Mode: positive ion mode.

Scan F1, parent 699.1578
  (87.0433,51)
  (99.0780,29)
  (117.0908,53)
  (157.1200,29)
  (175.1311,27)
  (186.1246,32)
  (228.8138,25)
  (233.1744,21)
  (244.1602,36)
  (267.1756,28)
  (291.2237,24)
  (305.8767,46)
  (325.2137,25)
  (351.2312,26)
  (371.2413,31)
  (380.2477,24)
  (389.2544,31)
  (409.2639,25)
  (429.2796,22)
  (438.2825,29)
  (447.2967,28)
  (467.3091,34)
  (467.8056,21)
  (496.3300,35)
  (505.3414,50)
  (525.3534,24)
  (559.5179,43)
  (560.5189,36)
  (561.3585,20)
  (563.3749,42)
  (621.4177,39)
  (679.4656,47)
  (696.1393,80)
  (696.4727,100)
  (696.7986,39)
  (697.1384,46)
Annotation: Small ions: 117.0908 C6H13O2+, 87.0433 C4H7O2+. RT = 10.5 min

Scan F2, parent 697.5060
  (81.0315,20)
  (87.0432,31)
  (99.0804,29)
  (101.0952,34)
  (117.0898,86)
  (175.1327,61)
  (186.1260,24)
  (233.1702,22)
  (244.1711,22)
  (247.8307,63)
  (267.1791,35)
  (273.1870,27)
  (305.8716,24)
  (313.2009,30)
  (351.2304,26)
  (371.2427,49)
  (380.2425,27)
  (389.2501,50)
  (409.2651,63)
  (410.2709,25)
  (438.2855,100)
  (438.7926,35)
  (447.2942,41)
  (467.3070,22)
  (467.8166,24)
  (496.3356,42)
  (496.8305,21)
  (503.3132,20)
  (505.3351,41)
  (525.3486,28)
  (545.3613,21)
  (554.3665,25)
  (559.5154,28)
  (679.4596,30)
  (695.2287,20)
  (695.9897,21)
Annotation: Small ions: 99.0804 C6H11O+, 87.0432 C4H7O2+. RT = 10.6 min

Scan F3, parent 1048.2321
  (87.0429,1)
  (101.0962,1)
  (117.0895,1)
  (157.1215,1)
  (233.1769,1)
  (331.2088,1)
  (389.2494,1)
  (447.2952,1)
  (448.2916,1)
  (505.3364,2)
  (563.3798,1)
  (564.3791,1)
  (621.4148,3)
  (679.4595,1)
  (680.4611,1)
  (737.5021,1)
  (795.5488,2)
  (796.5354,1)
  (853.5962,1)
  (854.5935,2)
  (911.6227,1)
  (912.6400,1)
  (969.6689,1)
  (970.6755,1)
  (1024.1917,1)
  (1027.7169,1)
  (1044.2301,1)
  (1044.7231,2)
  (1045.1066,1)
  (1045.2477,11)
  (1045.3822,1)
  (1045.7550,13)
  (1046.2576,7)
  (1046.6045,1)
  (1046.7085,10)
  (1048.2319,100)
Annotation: Small ions: 101.0962 C6H13O+, 87.0429 C4H7O2+. RT = 10.6 min

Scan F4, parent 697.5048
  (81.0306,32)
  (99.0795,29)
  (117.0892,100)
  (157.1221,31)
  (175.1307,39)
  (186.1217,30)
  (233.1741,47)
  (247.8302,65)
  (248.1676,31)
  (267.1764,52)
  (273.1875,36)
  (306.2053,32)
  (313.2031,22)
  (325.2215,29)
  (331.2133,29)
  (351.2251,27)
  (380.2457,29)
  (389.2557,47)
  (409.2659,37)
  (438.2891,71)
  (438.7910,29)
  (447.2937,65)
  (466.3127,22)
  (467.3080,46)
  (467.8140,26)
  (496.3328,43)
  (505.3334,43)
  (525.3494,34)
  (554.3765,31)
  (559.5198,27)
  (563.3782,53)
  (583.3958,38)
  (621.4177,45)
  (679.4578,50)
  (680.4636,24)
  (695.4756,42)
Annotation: Small ions: 157.1221 C9H17O2+. RT = 10.6 min

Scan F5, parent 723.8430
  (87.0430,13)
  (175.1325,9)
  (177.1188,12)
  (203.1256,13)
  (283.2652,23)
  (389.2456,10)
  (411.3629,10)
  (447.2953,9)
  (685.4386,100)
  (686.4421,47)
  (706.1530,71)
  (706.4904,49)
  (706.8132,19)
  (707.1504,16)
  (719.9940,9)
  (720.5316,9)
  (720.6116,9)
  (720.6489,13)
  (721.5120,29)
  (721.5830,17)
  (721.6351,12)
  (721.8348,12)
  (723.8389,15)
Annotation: Precursor loses NH3 to 706.8132. Small ions: 87.0430 C4H7O2+. RT = 10.7 min

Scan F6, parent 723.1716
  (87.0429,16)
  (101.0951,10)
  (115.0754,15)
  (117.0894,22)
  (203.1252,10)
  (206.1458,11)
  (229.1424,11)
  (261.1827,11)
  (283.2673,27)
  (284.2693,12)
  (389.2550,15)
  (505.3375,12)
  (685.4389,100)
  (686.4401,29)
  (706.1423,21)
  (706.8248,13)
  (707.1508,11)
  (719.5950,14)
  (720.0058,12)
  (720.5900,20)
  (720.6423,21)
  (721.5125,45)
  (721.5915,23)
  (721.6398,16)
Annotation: Precursor loses NH3 to 706.1423. Small ions: 115.0754 C6H11O2+, 87.0429 C4H7O2+. RT = 10.7 min

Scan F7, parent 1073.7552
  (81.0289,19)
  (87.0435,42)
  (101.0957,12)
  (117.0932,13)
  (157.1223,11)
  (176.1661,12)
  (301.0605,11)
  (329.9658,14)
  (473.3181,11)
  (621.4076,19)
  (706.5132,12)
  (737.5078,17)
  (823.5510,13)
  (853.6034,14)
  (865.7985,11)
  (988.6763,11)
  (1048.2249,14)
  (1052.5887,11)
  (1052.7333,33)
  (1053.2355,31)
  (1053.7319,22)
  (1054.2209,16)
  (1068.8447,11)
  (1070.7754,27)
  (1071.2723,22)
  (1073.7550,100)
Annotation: Small ions: 157.1223 C9H17O2+, 87.0435 C4H7O2+. RT = 10.8 min

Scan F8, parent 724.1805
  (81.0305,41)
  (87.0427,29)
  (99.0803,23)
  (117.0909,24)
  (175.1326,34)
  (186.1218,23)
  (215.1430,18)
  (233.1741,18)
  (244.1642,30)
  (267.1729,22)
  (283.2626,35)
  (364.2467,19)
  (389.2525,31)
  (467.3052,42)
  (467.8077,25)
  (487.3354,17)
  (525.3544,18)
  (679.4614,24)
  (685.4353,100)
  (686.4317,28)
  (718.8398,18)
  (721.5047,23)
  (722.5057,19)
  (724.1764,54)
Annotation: Small ions: 117.0909 C6H13O2+, 99.0803 C6H11O+. RT = 10.8 min

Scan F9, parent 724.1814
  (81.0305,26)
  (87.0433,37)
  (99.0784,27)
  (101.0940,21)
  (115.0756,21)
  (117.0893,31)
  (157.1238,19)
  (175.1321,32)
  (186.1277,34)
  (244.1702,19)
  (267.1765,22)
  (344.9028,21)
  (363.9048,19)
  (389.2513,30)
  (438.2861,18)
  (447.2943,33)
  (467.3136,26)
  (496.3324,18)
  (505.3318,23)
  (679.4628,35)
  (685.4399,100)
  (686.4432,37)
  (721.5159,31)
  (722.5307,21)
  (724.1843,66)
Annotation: Small ions: 115.0756 C6H11O2+, 87.0433 C4H7O2+. RT = 10.8 min

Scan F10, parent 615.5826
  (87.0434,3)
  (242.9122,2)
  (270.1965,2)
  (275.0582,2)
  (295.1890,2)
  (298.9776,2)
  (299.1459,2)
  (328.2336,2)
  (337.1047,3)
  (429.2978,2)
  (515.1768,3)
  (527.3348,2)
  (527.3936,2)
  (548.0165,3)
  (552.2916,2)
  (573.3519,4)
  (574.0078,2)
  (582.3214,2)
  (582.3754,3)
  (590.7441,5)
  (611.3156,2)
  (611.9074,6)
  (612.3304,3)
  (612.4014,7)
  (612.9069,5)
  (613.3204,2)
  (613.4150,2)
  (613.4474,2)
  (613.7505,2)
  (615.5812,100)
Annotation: Ion formula probably C38H76N2NaO2+. Another ion of the same compound would help confirm this. RT = 10.8 min

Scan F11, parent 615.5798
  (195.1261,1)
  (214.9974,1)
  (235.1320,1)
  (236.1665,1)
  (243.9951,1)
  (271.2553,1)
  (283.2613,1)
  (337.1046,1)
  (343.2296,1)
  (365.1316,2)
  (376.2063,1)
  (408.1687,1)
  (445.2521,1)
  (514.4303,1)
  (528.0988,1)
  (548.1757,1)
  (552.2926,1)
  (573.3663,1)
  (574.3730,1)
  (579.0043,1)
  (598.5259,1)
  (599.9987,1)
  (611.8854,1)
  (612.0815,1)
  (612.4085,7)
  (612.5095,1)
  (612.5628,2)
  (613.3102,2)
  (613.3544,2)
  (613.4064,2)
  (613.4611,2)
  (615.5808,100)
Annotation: Ion formula probably C38H76N2NaO2+. Another ion of the same compound would help confirm this. RT = 10.9 min

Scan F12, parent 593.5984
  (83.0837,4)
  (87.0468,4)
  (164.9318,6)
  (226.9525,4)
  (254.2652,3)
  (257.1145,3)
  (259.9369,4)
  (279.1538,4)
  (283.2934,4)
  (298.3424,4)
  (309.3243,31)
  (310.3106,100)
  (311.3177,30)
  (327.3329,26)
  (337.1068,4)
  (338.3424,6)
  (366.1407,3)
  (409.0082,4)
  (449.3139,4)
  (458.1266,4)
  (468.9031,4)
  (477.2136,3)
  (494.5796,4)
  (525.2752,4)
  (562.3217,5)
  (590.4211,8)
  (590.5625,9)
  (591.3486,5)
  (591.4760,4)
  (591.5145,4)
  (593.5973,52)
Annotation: [M+H]+ of C38H76N2O2; a weak lead is CCCCCCCCCCCCCCCCCC(=O)NCCNC(=O)CCCCCCCCCCCCCCCCC or something close to it. This scan alone may not settle the call. RT = 10.9 min.
Annotated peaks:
  309.3243 C20H41N2+
  310.3106 C20H40NO+
  338.3424 C22H44NO+
  593.5973 C38H77N2O2+ precursor
Ranked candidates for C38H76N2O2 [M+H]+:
  CCCCCCCCCCCCCCCCCC(=O)NCCNC(=O)CCCCCCCCCCCCCCCCC 0.62
  CC(C)CCCCCCCCCCCCCCC(=O)NCCNC(=O)CCCCCCCCCCCCCCC(C)C 0.07
  other 0.31

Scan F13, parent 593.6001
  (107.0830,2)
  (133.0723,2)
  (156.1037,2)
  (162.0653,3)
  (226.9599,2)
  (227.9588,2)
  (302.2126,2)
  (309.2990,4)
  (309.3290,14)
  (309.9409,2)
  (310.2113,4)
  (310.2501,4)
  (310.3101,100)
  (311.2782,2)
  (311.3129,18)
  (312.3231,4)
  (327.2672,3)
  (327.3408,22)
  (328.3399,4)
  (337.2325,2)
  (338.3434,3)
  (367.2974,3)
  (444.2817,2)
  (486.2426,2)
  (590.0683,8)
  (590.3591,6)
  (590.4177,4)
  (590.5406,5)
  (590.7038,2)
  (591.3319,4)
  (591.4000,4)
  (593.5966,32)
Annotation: [M+H]+ of C38H76N2O2; a weak lead is CCCCCCCCCCCCCCCCCC(=O)NCCNC(=O)CCCCCCCCCCCCCCCCC or something close to it. This scan alone may not settle the call. RT = 10.9 min.
Annotated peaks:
  310.3101 C20H40NO+
  593.5966 C38H77N2O2+ precursor
Ranked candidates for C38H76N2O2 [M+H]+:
  CCCCCCCCCCCCCCCCCC(=O)NCCNC(=O)CCCCCCCCCCCCCCCCC 0.63
  CC(C)CCCCCCCCCCCCCCC(=O)NCCNC(=O)CCCCCCCCCCCCCCC(C)C 0.04
  other 0.33

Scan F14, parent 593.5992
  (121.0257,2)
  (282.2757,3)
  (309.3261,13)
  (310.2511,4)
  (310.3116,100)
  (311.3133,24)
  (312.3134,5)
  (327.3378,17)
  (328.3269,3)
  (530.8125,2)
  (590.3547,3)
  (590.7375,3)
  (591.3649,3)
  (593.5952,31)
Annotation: Ion formula C38H77N2O2+; adduct and structure open. This scan alone may not settle the call. RT = 10.9 min

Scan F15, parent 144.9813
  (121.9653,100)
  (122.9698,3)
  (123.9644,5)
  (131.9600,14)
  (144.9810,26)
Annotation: Reads as inorganic or metal-containing ion. RT = 11.0 min

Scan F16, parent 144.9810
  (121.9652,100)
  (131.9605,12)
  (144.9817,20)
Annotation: Reads as inorganic or metal-containing ion. RT = 11.0 min

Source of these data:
Organism or sample type: Homo sapiens
MS platform: maXis
Sample metadata: material: feces
Dataset: Danone fermentation study
Keywords: fecal, fermentation, fermented foods
